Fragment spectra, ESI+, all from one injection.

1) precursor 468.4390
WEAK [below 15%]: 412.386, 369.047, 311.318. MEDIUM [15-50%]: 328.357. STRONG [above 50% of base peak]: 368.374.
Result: Ion formula C29H58NO3+; adduct and structure open. A better scan would help confirm this. Much of the strong signal is not assigned to this ion. Observed at 3158 s.

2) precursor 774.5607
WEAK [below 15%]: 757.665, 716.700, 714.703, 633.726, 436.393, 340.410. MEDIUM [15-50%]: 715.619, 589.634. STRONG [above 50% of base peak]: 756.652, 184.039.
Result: Likely the lipid PS 36:0 (C42H82NO10P, [M+H-H2O]+). Observed at 3233 s.

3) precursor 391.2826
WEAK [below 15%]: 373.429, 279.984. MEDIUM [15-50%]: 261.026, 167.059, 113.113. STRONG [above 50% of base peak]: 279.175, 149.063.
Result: Likely siloxane background ion. A better scan would help confirm this. Observed at 3242 s.

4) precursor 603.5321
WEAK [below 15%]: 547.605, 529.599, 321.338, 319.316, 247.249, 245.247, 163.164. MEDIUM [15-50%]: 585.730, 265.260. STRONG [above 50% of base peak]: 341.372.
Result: Ion formula C39H71O4+; adduct and structure open. A better scan would help confirm this. Much of the strong signal is not assigned to this ion. Observed at 3242 s.

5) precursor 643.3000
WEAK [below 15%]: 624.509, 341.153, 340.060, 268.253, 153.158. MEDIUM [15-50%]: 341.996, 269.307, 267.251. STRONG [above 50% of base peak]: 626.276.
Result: Neutral losses: NH3 to 626.276. Observed at 3253 s.

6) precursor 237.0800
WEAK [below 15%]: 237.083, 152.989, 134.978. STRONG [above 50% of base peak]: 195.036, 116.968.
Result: Reads as calcium adduct ion (CaC8H21O3S+). Observed at 3288 s.

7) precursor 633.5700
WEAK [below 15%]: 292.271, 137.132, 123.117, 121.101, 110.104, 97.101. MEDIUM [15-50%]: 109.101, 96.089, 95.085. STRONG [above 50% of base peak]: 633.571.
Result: By mass alone: 137.132 C10H17+, 123.117 C9H15+, 121.101 C9H13+, 109.101 C8H13+, 97.101 C7H13+, 95.085 C7H11+. Observed at 3296 s.

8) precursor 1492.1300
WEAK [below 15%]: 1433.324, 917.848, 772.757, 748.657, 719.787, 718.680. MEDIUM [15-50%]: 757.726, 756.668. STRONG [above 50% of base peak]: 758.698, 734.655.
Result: Tentative composition C82H161N2O16P2+. This ion alone may not settle the call. Much of the strong signal is not assigned to this ion. Observed at 3345 s.

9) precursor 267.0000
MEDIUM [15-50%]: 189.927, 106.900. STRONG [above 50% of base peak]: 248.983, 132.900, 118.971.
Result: Likely inorganic or metal-containing ion. Observed at 3388 s.

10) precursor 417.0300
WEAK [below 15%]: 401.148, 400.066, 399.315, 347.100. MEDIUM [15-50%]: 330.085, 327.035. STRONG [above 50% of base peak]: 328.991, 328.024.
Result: Likely inorganic or metal-containing ion. A better scan would help confirm this. Observed at 3389 s.

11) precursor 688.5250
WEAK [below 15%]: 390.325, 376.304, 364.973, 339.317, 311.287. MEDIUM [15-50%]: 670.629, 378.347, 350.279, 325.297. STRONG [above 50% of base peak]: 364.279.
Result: Ion formula C38H75NO7P+; adduct and structure open. A better scan would help confirm this. Observed at 3439 s.

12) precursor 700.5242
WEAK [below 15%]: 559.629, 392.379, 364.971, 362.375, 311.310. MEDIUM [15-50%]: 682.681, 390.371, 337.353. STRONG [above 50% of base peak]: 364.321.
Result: Ion formula C39H75NO7P+; adduct and structure open. Likely class: Glycerophospholipids. A better scan would help confirm this. Observed at 3451 s.
Peaks: 390.371: C26H48NO+; 364.321: C23H42NO2+

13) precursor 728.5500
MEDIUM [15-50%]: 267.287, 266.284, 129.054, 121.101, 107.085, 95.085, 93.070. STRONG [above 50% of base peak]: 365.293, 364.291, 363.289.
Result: By mass alone: 121.101 C9H13+, 107.085 C8H11+, 95.085 C7H11+, 93.070 C7H9+. Observed at 3486 s.

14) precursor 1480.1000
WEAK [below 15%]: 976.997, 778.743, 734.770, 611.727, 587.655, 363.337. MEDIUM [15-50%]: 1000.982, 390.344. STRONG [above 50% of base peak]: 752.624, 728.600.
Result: Tentative composition C84H157N2O14P2+. This ion alone may not settle the call. Much of the strong signal is not assigned to this ion. Observed at 3515 s.

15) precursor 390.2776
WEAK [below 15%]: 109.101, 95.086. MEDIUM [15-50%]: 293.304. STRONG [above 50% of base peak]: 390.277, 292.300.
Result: C20H41NO4P+; most likely C20H40NO4P as [M+H]+. No structure assigned. Observed at 3523 s.
Peaks: 390.277: precursor; 292.300: C20H38N+ (loss of H3PO4)
Ranked candidates for C20H40NO4P [M+H]+: CCCCCC=CCC=CCCCCCCCCNCCOP(=O)(O)O (in silico), p=0.16; none of these, p=0.84

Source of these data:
Source: Homo sapiens
MS platform: LTQ Orbitrap Velos
Preparation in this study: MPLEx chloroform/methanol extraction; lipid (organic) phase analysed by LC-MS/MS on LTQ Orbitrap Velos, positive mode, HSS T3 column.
This injection: extract: MPLEx chloroform/methanol, organic phase; treatment: mock infection; material: primary human airway epithelial cells; time: 48 h; method: lipidomics, positive mode, LTQ Orbitrap Velos, HSS T3 column
Study: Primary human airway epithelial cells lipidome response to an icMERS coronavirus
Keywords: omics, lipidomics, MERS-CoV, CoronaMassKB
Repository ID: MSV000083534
